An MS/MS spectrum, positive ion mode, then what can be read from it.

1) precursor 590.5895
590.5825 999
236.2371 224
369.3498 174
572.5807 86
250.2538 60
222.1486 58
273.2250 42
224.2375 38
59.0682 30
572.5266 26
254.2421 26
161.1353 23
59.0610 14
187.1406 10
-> Precursor loses H2O to 572.5807. By mass alone: 59.0610 C2H7N2+. No confident formula. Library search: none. It comes off at 495 s.

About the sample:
Sample: run type: pooled QC
Title: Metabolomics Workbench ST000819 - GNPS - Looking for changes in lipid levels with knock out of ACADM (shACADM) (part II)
Tags: Metabolomics Workbench, ST000819, MS analysis
